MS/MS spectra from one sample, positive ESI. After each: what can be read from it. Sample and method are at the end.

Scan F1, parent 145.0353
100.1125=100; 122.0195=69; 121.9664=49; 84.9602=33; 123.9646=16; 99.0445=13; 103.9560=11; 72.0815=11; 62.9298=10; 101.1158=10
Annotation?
No formula scored well. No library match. RT = 5 s

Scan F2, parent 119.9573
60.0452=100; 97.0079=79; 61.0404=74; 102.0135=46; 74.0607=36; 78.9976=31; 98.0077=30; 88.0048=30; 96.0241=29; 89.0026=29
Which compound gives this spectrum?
Likely inorganic or metal-containing ion. This scan alone may not settle the call. RT = 14 s

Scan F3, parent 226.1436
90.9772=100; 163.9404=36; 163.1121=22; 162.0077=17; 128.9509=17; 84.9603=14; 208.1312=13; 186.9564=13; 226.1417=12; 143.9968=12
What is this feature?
Tentative composition C12H20NO3+. This ion alone may not settle the call. Much of the strong signal is not assigned to this ion. RT = 179 s

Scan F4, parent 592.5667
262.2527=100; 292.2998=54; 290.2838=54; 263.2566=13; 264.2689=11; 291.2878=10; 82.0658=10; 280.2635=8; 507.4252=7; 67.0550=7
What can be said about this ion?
Tentatively the lipid Cer 38:2;O2 (C38H73NO3, [M+H]+). RT = 449 s

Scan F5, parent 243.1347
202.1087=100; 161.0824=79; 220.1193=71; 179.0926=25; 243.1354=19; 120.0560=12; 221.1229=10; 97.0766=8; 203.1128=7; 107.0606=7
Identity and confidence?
Tentative composition C12H15N6+. This ion alone may not settle the call. RT = 482 s

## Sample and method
Instrument: Q Exactive
Study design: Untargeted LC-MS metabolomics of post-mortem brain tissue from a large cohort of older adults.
Run type: blank
Title: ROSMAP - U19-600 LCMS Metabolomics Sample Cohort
